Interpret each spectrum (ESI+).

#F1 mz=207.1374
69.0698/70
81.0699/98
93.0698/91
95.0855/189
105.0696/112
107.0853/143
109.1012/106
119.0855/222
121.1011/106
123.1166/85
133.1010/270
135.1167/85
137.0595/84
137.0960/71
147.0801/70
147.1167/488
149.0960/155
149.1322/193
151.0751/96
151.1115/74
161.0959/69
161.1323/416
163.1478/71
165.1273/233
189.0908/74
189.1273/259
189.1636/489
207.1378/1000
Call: Composition C13H19O2+; not identified further. Observed at 17.9 min.
Peaks: 69.0698: C5H9+; 81.0699: C6H9+; 93.0698: C7H9+; 95.0855: C7H11+; 105.0696: C8H9+; 107.0853: C8H11+; 109.1012: C8H13+; 119.0855: C9H11+; 121.1011: C9H13+; 123.1166: C9H15+; 133.1010: C10H13+; 135.1167: C10H15+; 137.0595: C8H9O2+; 137.0960: C9H13O+; 147.0801: C10H11O+; 147.1167: C11H15+; 149.0960: C10H13O+; 149.1322: C11H17+; 151.0751: C9H11O2+; 151.1115: C10H15O+; 161.0959: C11H13O+; 161.1323: C12H17+; 163.1478: C12H19+; 165.1273: C11H17O+; 189.1273: C13H17O+; 207.1378: C13H19O2+ (precursor)

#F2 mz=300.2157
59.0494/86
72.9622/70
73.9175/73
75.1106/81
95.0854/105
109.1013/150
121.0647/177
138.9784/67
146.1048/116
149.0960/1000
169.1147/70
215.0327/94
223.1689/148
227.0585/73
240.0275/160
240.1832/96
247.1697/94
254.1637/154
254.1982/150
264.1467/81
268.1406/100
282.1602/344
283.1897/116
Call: Best ion formula, uncertain: C16H30NO4+. Observed at 18.1 min.
Peaks: 59.0494: C3H7O+; 95.0854: C7H11+; 109.1013: C8H13+; 121.0647: C8H9O+; 149.0960: C10H13O+; 223.1689: C14H23O2+; 247.1697: C16H23O2+; 283.1897: C16H27O4+

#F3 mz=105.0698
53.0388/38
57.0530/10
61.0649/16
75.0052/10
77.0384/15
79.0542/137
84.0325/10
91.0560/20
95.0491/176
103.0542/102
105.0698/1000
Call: Composition C8H9+; not identified further. Observed at 17.9 min.

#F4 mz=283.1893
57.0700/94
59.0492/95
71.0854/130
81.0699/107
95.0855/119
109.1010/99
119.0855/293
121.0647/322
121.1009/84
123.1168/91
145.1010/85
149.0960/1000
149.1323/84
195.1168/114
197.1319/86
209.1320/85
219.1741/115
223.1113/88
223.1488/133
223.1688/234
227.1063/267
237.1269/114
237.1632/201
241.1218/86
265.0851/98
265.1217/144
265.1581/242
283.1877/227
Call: Best ion formula, uncertain: C16H27O4+. A better scan would help confirm this. Observed at 18.1 min.
Peaks: 57.0700: C4H9+; 59.0492: C3H7O+; 71.0854: C5H11+; 81.0699: C6H9+; 95.0855: C7H11+; 109.1010: C8H13+; 119.0855: C9H11+; 121.0647: C8H9O+; 121.1009: C9H13+; 123.1168: C9H15+; 145.1010: C11H13+; 149.0960: C10H13O+; 149.1323: C11H17+; 195.1168: C15H15+; 197.1319: C15H17+; 219.1741: C15H23O+; 223.1688: C14H23O2+; 283.1877: C16H27O4+ (precursor)

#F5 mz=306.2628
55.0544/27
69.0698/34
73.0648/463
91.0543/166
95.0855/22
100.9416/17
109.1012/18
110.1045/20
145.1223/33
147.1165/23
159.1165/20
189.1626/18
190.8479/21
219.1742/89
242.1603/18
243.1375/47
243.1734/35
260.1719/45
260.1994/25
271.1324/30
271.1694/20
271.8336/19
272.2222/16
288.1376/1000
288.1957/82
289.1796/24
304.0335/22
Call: Best ion formula, uncertain: C16H36NO4+. A better scan would help confirm this. Observed at 18.1 min.

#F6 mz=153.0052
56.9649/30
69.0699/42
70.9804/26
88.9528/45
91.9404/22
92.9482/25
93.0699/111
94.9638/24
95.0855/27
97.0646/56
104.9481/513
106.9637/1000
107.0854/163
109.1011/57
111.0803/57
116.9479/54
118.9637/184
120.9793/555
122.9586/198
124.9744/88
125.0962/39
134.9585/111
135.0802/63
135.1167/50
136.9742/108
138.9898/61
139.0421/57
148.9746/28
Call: Reads as inorganic or metal-containing ion. A better scan would help confirm this. Observed at 18.0 min.

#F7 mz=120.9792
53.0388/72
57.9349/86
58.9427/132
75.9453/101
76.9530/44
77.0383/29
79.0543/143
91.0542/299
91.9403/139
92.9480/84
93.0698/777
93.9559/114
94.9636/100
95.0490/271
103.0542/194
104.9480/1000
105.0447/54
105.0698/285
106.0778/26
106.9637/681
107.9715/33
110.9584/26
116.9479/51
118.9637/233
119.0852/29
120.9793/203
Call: Likely nickel adduct ion: NiC2H7O2+. Observed at 18.1 min.

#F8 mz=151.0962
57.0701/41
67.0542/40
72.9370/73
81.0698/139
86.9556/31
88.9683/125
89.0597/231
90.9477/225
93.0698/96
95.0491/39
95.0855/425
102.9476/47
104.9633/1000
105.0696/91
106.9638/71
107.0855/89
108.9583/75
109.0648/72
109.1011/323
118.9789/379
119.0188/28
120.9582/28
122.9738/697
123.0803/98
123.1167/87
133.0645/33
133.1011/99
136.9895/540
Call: Likely formula C6H14O4 ([M+H]+, ion C6H15O4+). Some main peaks are unassigned, so the spectrum may be mixed. Observed at 18.0 min.

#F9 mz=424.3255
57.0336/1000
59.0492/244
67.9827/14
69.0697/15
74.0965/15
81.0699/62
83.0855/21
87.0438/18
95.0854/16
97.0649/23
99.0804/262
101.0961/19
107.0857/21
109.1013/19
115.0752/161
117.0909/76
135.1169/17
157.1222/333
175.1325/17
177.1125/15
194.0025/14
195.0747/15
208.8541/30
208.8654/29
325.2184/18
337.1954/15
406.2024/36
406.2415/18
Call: Tentatively C=CCOCC(C)OCC(C)OCC(C)OCC(C)OCC(C)OCC(C)O (C21H42O7, [M+NH4]+). Class: Organooxygen compounds. Observed at 18.1 min.
Peaks: 57.0336: C3H5O+; 59.0492: C3H7O+; 81.0699: C6H9+; 99.0804: C6H11O+; 115.0752: C6H11O2+; 117.0909: C6H13O2+; 157.1222: C9H17O2+
Structure candidates for C21H42O7 [M+NH4]+, most likely first: C=CCOCC(C)OCC(C)OCC(C)OCC(C)OCC(C)OCC(C)O, p=60%; C=CCOC(C)COC(C)COC(C)COC(C)COC(C)COC(C)CO (in silico), p=3%; not listed, p=37%

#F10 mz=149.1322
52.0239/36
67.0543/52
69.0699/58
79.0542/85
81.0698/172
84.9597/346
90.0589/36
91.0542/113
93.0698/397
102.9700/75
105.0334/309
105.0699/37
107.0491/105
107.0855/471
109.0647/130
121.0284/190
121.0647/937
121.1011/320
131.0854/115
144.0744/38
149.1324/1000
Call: Composition C11H17+; not identified further. Observed at 18.1 min.

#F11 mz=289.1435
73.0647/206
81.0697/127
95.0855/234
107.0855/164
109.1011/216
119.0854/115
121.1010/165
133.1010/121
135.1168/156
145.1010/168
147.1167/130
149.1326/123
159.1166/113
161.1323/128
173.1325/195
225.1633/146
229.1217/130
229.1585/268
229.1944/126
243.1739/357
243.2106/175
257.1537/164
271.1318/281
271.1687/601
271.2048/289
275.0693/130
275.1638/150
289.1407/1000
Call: Best ion formula, uncertain: C17H21O4+. A better scan would help confirm this. Observed at 18.0 min.
Peaks: 73.0647: C4H9O+; 81.0697: C6H9+; 95.0855: C7H11+; 107.0855: C8H11+; 109.1011: C8H13+; 119.0854: C9H11+; 121.1010: C9H13+; 133.1010: C10H13+; 135.1168: C10H15+; 145.1010: C11H13+; 147.1167: C11H15+; 149.1326: C11H17+; 159.1166: C12H15+; 161.1323: C12H17+; 173.1325: C13H17+; 229.1217: C15H17O2+; 271.1318: C17H19O3+; 289.1407: C17H21O4+ (precursor)

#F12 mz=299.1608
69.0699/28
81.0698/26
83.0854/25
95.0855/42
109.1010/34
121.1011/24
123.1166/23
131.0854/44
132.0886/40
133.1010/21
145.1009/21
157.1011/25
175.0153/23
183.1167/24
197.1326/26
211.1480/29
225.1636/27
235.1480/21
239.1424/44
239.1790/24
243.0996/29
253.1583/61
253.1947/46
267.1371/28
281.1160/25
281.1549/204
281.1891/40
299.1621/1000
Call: Best ion formula, uncertain: C17H24NaO3+. This ion alone may not settle the call. Observed at 18.0 min.
Peaks: 69.0699: C5H9+; 81.0698: C6H9+; 83.0854: C6H11+; 95.0855: C7H11+; 109.1010: C8H13+; 121.1011: C9H13+; 123.1166: C9H15+; 131.0854: C10H11+; 133.1010: C10H13+; 145.1009: C11H13+; 157.1011: C12H13+; 183.1167: C14H15+; 197.1326: C15H17+; 211.1480: C16H19+; 225.1636: C17H21+; 243.0996: C13H16NaO3+; 267.1371: C16H20NaO2+; 299.1621: C17H24NaO3+ (precursor)

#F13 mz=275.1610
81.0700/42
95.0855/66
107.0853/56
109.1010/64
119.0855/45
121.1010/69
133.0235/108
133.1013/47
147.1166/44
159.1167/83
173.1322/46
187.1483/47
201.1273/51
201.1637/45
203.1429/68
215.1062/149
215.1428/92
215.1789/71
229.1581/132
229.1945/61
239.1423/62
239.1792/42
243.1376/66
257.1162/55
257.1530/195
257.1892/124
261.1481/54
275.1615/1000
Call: Likely formula C15H24O3 ([M+Na]+, ion C15H24NaO3+). This ion alone may not settle the call. Observed at 17.9 min.
Peaks: 81.0700: C6H9+; 95.0855: C7H11+; 107.0853: C8H11+; 109.1010: C8H13+; 119.0855: C9H11+; 121.1010: C9H13+; 133.1013: C10H13+; 147.1166: C11H15+; 159.1167: C12H15+; 173.1322: C13H17+; 187.1483: C14H19+; 201.1273: C14H17O+; 201.1637: C15H21+; 203.1429: C14H19O+; 215.1428: C15H19O+; 257.1530: C15H22NaO2+; 275.1615: C15H24NaO3+ (precursor)

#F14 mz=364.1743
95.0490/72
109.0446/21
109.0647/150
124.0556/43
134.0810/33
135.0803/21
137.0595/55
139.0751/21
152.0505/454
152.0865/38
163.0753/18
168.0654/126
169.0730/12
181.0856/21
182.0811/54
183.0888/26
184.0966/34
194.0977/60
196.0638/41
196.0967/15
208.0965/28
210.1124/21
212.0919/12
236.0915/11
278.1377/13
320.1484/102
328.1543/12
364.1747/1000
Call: Likely formula C19H25NO6 ([M+H]+, ion C19H26NO6+). A better scan would help confirm this. Observed at 17.9 min.
Peaks: 95.0490: C6H7O+; 109.0647: C7H9O+; 134.0810: C5H12NO3+; 135.0803: C9H11O+; 137.0595: C8H9O2+; 139.0751: C8H11O2+; 152.0505: C11H6N+; 168.0654: C8H10NO3+; 181.0856: C10H13O3+; 182.0811: C9H12NO3+; 184.0966: C9H14NO3+; 194.0977: C14H12N+; 208.0965: C11H14NO3+; 210.1124: C11H16NO3+; 320.1484: C17H22NO5+; 364.1747: C19H26NO6+ (precursor)

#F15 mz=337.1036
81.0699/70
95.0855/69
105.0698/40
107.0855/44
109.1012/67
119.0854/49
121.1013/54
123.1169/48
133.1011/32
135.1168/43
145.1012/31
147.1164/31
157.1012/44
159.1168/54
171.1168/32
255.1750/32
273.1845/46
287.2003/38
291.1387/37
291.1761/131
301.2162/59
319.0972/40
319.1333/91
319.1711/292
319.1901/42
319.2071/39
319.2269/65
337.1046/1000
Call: Best ion formula, uncertain: C18H18NaO5+. Observed at 18.0 min.

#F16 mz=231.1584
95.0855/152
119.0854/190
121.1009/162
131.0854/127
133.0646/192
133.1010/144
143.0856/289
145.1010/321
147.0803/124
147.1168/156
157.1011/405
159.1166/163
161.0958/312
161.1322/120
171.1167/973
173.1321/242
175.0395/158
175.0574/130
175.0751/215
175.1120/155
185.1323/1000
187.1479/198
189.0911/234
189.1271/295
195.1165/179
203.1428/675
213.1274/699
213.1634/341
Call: Best ion formula, uncertain: C12H23O4+. This ion alone may not settle the call. Observed at 17.9 min.

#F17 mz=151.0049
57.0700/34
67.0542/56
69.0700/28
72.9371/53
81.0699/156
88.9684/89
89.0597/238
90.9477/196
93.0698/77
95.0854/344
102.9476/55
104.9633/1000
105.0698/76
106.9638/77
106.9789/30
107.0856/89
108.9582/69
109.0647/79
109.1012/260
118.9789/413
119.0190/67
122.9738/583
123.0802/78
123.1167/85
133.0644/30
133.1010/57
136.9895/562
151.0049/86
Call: Reads as inorganic or metal-containing ion. Observed at 18.0 min.

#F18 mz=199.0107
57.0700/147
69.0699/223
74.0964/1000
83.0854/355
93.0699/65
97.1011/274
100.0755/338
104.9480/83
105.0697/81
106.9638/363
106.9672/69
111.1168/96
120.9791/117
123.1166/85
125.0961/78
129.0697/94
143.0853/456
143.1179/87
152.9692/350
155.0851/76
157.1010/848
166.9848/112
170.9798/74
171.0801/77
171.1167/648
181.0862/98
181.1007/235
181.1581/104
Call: Likely nickel adduct ion: NiC4H13O5+. A better scan would help confirm this. Observed at 18.0 min.

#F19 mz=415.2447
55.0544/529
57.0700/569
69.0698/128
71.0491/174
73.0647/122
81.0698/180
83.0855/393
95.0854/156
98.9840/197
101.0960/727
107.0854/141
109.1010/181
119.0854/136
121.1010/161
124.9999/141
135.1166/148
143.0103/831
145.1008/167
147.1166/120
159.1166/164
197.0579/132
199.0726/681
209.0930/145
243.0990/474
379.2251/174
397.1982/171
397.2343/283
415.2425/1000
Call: Likely formula C18H39O8P ([M+H]+, ion C18H40O8P+). Class: Organic phosphoric acids and derivatives. Observed at 17.9 min.
Peaks: 55.0544: C4H7+; 57.0700: C4H9+; 69.0698: C5H9+; 71.0491: C4H7O+; 73.0647: C4H9O+; 81.0698: C6H9+; 83.0855: C6H11+; 95.0854: C7H11+; 98.9840: H4O4P+; 101.0960: C6H13O+; 107.0854: C8H11+; 109.1010: C8H13+; 119.0854: C9H11+; 121.1010: C9H13+; 124.9999: C2H6O4P+; 135.1166: C10H15+; 143.0103: C2H8O5P+; 145.1008: C11H13+; 147.1166: C11H15+; 159.1166: C12H15+; 197.0579: C6H14O5P+; 199.0726: C6H16O5P+; 209.0930: C8H18O4P+; 243.0990: C8H20O6P+; 379.2251: C18H36O6P+; 397.2343: C18H38O7P+; 415.2425: C18H40O8P+ (precursor)
Structure candidates for C18H39O8P [M+H]+, most likely first: bis(2-butoxyethyl) 2-(3-hydroxybutoxy)ethyl phosphate, CCCCOCCOP(=O)(OCCOCCCC)OCCOCCC(C)O, p=24%; bis(2-butoxyethyl) 2-(4-hydroxybutoxy)ethyl phosphate, CCCCOCCOP(=O)(OCCOCCCC)OCCOCCCCO, p=11%; bis(2-butoxyethyl) 2-(2-hydroxybutoxy)ethyl phosphate, CCCCOCCOP(=O)(OCCOCCCC)OCCOCC(O)CC (in silico), p=4%; not listed, p=61%

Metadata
Instrument: Q Exactive HF
Preparation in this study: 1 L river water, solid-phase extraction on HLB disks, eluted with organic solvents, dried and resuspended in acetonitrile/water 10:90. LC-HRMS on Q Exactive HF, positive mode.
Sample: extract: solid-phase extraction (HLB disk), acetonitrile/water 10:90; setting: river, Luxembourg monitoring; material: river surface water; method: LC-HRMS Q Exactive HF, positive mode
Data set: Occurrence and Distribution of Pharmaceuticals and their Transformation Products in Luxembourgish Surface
